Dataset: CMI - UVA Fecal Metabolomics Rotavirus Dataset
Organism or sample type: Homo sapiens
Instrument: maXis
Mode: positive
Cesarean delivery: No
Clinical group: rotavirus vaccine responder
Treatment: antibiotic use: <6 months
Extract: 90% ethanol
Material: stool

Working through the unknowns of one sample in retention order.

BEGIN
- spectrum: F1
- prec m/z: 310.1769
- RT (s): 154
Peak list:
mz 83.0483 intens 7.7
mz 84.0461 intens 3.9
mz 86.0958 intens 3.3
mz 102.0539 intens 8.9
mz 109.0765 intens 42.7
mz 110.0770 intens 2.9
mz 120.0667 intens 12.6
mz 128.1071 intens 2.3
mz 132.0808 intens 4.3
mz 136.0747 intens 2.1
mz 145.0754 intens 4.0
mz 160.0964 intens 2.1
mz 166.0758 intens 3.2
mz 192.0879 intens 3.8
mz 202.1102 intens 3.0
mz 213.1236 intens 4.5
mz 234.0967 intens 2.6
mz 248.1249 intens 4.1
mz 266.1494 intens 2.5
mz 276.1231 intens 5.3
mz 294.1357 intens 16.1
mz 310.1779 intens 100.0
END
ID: Tentative composition C15H24N3O4+.
Assigned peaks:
- 310.1779: C15H24N3O4+ precursor
- 266.1494: C13H20N3O3+ loss of C2H4O
- 213.1236: C10H17N2O3+ loss of C5H7NO
- 160.0964: C7H14NO3+ loss of C8H10N2O
- 145.0754: C9H9N2+ loss of C6H15NO4
- 132.0808: C9H10N+ loss of C6H14N2O4
- 128.1071: C7H14NO+ loss of C8H10N2O3
- 120.0667: C4H10NO3+ loss of C11H14N2O
- 109.0765: C6H9N2+
- 86.0958: C5H12N+
- 83.0483: C5H7O+

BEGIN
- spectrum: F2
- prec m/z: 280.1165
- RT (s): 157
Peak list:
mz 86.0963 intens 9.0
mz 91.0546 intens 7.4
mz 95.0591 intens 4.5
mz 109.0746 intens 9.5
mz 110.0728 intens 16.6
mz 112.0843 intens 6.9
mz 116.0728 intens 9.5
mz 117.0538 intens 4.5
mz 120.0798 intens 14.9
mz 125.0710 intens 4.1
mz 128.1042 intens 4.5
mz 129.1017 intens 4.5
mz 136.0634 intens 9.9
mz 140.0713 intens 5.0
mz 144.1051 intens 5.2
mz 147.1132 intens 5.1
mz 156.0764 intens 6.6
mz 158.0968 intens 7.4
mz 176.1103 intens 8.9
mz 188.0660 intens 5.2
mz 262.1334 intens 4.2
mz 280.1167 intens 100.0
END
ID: The ion is C12H19NNaO5+. This ion alone may not settle the call.

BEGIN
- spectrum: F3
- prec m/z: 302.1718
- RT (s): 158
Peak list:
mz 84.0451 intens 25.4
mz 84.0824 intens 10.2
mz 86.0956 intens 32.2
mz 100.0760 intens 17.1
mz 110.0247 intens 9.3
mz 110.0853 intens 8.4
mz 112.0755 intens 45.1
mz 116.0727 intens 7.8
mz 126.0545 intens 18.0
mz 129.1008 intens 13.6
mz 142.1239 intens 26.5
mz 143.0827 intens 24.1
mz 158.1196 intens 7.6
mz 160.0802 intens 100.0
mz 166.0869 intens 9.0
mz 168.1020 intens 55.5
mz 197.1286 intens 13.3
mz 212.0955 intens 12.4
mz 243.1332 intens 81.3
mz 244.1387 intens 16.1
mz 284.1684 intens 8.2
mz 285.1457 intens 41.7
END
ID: Tentative composition C13H24N3O5+.
Assigned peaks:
- 285.1457: C13H21N2O5+ loss of NH3
- 243.1332: C11H19N2O4+ loss of C2H5NO
- 212.0955: C13H12N2O+•
- 197.1286: C10H17N2O2+ loss of C3H7NO3
- 168.1020: C9H14NO2+ loss of C4H10N2O3
- 166.0869: C9H12NO2+ loss of C4H12N2O3
- 143.0827: C6H11N2O2+ loss of C7H13NO3
- 126.0545: C6H8NO2+ loss of C7H16N2O3
- 112.0755: C6H10NO+ loss of C7H14N2O4
- 110.0247: C5H4NO2+ loss of C8H20N2O3
- 100.0760: C5H10NO+
- 86.0956: C5H12N+
- 84.0451: C4H6NO+

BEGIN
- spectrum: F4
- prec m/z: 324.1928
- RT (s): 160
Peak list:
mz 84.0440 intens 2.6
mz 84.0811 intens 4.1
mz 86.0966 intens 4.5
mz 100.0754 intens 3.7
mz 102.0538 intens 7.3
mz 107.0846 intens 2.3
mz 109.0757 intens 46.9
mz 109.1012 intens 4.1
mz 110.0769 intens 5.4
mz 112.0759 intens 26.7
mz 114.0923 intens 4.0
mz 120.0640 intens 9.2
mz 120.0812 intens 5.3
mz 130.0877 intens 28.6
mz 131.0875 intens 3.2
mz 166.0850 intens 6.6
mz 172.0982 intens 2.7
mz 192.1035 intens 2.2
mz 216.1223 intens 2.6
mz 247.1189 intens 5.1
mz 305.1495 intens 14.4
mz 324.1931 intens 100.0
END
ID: Tentative composition C16H26N3O4+.
Assigned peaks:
- 324.1931: C16H26N3O4+ precursor
- 216.1223: C10H18NO4+ loss of C6H8N2
- 120.0812: C8H10N+
- 114.0923: C6H12NO+
- 112.0759: C6H10NO+
- 109.1012: C8H13+
- 109.0757: C6H9N2+
- 100.0754: C5H10NO+
- 86.0966: C5H12N+
- 84.0811: C5H10N+
- 84.0440: C4H6NO+

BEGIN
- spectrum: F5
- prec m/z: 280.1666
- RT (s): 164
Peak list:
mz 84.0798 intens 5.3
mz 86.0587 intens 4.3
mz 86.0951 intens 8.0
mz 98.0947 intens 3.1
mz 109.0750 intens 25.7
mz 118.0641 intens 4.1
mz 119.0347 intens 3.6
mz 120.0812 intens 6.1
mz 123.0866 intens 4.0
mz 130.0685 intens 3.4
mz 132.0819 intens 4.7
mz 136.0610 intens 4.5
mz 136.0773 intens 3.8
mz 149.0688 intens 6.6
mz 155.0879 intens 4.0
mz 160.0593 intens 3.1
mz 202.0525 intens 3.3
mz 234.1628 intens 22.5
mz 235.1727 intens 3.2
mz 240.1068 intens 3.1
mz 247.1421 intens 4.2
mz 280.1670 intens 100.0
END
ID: Tentative composition C14H22N3O3+.

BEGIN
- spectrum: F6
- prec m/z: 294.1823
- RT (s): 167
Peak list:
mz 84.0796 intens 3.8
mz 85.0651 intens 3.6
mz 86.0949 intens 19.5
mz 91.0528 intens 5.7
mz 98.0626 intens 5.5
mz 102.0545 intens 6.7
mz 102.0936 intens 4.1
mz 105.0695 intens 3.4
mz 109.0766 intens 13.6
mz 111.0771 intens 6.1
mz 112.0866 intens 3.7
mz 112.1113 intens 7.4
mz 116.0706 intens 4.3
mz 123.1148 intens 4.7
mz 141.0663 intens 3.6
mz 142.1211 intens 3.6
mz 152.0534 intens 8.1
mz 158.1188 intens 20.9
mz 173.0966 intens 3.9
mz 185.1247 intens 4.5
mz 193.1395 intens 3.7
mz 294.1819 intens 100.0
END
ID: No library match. Formula: undetermined. Fragments with one fitting formula: 116.0706 C5H10NO2+, 112.0866 C5H10N3+, 109.0766 C6H9N2+, 105.0695 C8H9+, 102.0545 C4H8NO2+, 85.0651 C5H9O+.

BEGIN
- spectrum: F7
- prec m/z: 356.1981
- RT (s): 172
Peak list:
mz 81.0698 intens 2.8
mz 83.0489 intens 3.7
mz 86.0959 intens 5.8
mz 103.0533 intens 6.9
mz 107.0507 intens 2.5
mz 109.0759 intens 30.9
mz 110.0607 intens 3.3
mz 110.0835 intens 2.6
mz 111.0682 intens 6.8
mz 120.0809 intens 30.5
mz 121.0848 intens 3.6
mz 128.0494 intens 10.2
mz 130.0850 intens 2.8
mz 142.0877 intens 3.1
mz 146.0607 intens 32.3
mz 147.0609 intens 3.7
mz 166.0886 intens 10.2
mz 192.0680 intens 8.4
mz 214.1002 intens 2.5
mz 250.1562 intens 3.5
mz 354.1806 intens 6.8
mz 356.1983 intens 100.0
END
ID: Tentative composition C20H26N3O3+.
Assigned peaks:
- 356.1983: C20H26N3O3+ precursor
- 250.1562: C13H20N3O2+ loss of C7H6O
- 192.0680: C13H8N2+•
- 146.0607: C9H8NO+
- 128.0494: C9H6N+
- 120.0809: C8H10N+
- 110.0607: C6H8NO+
- 109.0759: C6H9N2+
- 86.0959: C5H12N+
- 83.0489: C5H7O+
- 81.0698: C6H9+

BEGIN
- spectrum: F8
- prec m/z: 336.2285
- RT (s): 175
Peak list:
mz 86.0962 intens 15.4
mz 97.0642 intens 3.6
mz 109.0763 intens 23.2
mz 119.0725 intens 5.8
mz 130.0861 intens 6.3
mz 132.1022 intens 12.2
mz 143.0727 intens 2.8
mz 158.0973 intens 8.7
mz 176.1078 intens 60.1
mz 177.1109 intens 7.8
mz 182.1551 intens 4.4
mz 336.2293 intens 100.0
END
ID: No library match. Formula candidates: C18H30N3O3+ 0.77. The first would be C18H29N3O3 as [M+H]+. Under C18H30N3O3+: peaks explained: 182.1551 C11H20NO+, 176.1078 C11H14NO+, 158.0973 C11H12N+, 132.1022 C6H14NO2+, 130.0861 C6H12NO2+, 109.0763 C6H9N2+, 97.0642 C6H9O+, 86.0962 C5H12N+.
